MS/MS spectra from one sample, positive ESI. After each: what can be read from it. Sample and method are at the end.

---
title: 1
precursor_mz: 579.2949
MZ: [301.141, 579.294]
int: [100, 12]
annotation: ["C16H22NaO4+", "C32H44NaO8+ precursor"]
Call: Composition C32H44NaO8+; not identified further. A better scan would help confirm this. Estimated probability 0.93. Retention time: 8.8 min.

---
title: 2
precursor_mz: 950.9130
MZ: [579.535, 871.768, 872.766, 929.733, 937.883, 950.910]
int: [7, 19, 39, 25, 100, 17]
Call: Ion formula probably C60H120NO6+. A better scan would help confirm this. Some main peaks are unassigned, so the spectrum may be mixed. Retention time: 10.9 min.

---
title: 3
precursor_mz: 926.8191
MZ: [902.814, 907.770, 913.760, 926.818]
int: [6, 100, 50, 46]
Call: Ion formula probably C59H108NO6+. A better scan would help confirm this. Some main peaks are unassigned, so the spectrum may be mixed. Retention time: 10.6 min.

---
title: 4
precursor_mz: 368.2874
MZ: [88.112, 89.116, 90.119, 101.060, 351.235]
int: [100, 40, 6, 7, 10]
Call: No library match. No confident formula. By mass alone: 101.060 C5H9O2+, 88.112 C5H14N+. Retention time: 10.0 min.

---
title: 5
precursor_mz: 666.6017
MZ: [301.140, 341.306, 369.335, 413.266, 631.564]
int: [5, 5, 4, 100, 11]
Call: Composition C41H80NO5+; not identified further. Some main peaks are unassigned, so the spectrum may be mixed. Retention time: 8.5 min.

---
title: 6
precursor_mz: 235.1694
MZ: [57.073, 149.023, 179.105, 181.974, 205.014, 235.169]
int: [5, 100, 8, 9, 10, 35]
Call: Ion formula probably C15H23O2+. The call may need more than this one scan. Some main peaks are unassigned, so the spectrum may be mixed. Retention time: 9.0 min.

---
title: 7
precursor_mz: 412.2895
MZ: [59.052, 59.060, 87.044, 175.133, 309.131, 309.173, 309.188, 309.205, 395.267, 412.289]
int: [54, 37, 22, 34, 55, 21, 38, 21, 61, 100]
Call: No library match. No confident formula. By mass alone: 87.044 C4H7O2+, 59.060 C2H7N2+. Retention time: 8.2 min.

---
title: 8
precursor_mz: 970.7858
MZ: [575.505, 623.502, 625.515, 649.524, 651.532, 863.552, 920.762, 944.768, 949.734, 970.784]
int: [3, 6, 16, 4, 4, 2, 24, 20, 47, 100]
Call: Composition C63H104NO6+; not identified further. Retention time: 10.1 min.

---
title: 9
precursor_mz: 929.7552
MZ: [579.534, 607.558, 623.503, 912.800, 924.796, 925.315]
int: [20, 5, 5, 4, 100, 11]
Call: Composition C59H102NaO6+; not identified further. Another ion of the same compound would help confirm this. Retention time: 10.6 min.

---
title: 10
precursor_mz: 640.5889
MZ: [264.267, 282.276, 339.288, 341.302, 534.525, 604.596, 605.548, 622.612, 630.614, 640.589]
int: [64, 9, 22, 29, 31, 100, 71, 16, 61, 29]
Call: Composition C39H78NO5+; not identified further. A better scan would help confirm this. Retention time: 8.5 min.

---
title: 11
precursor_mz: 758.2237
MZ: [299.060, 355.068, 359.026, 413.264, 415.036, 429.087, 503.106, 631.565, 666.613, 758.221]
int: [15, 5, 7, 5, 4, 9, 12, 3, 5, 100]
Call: Likely siloxane background ion. Estimated probability 0.95. Retention time: 8.6 min.

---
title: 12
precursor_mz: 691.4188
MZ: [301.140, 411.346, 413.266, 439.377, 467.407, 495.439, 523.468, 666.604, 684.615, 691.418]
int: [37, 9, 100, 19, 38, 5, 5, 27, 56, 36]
annotation: ["C16H22NaO4+", null, "C24H38NaO4+", null, null, null, null, null, null, "C40H60NaO8+ precursor"]
Call: Likely formula C40H60O8 ([M+Na]+, ion C40H60NaO8+). Estimated probability 0.72. Retention time: 9.1 min.
Candidates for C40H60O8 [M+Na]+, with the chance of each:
- CCC(C)C(=O)c1c(O)c(CC=C(C)C)c(O)c(C(CCCCC(C)C)c2c(O)c(CC=C(C)C)c(O)c(C(O)C(C)CC)c2O)c1O (in silico), p=0.15
- something else, p=0.85

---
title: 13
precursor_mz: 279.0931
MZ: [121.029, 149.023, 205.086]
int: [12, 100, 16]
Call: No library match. Ranked ion formulas (unconfirmed): C10H20N2O3PS+, score 0.24. Retention time: 11.0 min.

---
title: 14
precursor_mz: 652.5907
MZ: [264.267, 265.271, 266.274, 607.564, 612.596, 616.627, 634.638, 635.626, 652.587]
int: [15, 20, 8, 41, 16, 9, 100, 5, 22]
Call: Likely inorganic or metal-containing ion. A better scan would help confirm this. Estimated probability 0.73. Retention time: 8.9 min.

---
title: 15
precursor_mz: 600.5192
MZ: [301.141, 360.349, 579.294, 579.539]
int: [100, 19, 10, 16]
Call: Ion formula probably C35H70NO6+. Retention time: 9.2 min.

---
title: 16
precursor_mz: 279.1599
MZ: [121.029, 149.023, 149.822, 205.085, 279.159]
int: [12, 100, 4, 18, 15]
annotation: ["C7H5O2+", "C8H5O3+", null, "C12H13O3+ (loss of C4H10O)", "C16H23O4+ precursor"]
Call: [M+H]+ of C16H22O4; a weak lead is Dibutyl phthalate, CCCCOC(=O)c1ccccc1C(=O)OCCCC or something close to it. Likely class: Benzene and substituted derivatives. Estimated probability 0.53. Retention time: 8.9 min.
Candidates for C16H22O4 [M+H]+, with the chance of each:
- Octyl hydrogen phthalate, CCCCCCCCOC(=O)c1ccccc1C(=O)O, p=0.30
- Dibutyl phthalate, CCCCOC(=O)c1ccccc1C(=O)OCCCC, p=0.18
- Diisobutyl phthalate, CC(C)COC(=O)c1ccccc1C(=O)OCC(C)C, p=0.04
- something else, p=0.48

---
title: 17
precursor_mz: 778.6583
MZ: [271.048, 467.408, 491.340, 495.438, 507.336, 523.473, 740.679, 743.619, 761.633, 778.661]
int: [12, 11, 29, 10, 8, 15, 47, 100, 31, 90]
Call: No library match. No confident formula. Losses from the precursor: NH3 to 761.633, H2O + NH3 to 743.619. Retention time: 9.8 min.

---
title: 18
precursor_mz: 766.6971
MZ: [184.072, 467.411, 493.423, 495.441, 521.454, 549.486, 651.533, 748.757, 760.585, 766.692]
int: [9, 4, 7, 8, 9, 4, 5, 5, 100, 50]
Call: Composition C47H92NO6+; not identified further. Some main peaks are unassigned, so the spectrum may be mixed. Retention time: 9.8 min.

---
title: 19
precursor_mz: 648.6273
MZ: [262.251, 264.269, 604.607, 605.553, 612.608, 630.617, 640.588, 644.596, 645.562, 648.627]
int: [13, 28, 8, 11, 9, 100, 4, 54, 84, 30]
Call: Composition C42H82NO3+; not identified further. A better scan would help confirm this. Retention time: 8.5 min.

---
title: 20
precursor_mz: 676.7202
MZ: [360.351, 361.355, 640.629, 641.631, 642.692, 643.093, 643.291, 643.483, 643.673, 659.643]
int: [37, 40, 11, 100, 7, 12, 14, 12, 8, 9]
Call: Likely inorganic or metal-containing ion. Estimated probability 0.80. Retention time: 9.2 min.

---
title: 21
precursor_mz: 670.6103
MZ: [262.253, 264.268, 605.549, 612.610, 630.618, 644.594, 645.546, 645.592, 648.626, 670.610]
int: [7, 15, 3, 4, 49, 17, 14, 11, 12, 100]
annotation: ["C18H32N+", "C18H34N+", null, "C42H78NO+ (loss of H3NaO2)", null, null, null, null, null, "C42H81NNaO3+ precursor"]
Call: Tentatively the lipid Cer 42:2;O2 (C42H81NO3, [M+Na]+). Estimated probability 0.54. Retention time: 8.5 min.

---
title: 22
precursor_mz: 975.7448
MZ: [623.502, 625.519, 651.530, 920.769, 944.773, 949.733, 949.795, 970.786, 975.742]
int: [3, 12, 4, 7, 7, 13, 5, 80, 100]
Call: Ion formula probably C63H100NaO6+. Retention time: 10.1 min.

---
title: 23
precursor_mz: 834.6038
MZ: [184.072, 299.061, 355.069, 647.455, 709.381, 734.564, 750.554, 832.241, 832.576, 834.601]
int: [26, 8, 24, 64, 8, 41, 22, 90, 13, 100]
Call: Ion formula probably C48H85NO8P+. A better scan would help confirm this. Retention time: 9.0 min.

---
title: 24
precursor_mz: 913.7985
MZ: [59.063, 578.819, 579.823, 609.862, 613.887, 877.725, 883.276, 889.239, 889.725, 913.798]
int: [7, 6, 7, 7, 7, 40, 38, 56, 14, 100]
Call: Composition C57H105N2O6+; not identified further. Another ion of the same compound would help confirm this. Some main peaks are unassigned, so the spectrum may be mixed. Retention time: 10.2 min.

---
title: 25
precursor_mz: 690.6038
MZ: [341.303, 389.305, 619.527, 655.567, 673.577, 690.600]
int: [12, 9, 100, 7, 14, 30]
annotation: ["C21H41O3+", "C25H41O3+", "C39H71O5+ (loss of C4H9N)", "C43H75O4+ (loss of H2O + NH3)", "C43H77O5+ (loss of NH3)", "C43H80NO5+ precursor"]
Call: Likely formula C43H76O5 ([M+NH4]+, ion C43H80NO5+). Likely class: Glycerolipids. Estimated probability 0.82. Retention time: 8.4 min.

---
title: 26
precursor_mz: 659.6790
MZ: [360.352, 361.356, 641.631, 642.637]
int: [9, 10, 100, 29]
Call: Likely inorganic or metal-containing ion. Estimated probability 0.65. Retention time: 9.2 min.

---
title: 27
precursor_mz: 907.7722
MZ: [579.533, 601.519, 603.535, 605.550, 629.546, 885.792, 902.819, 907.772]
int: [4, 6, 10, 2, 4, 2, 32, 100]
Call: Ion formula probably C59H103O6+. Another ion of the same compound would help confirm this. Retention time: 10.6 min.

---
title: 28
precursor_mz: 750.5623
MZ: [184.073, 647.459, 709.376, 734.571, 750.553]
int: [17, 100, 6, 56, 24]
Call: Ion formula probably C40H81NO9P+. Retention time: 9.0 min.

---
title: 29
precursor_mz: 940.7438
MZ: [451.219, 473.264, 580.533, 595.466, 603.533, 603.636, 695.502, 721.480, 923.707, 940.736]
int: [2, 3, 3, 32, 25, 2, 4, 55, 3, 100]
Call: Ion formula probably C61H98NO6+. A better scan would help confirm this. Retention time: 9.7 min.

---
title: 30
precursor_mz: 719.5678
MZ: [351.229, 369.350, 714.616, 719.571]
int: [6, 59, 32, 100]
annotation: ["C22H32NaO2+", null, null, "C49H76NaO2+ precursor"]
Call: Likely the lipid CE 22:6 (C49H76O2, [M+Na]+). Estimated probability 0.84. Retention time: 10.5 min.

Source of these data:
Organism: Mus musculus
Material: retinal tissue
Genotype: Abca1/Abcg1 double knockout, rod specific
Time: 1 year old
Project: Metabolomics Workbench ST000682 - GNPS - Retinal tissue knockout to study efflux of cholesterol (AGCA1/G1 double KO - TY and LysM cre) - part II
Keywords: Metabolomics Workbench, ST000682, MS analysis
MassIVE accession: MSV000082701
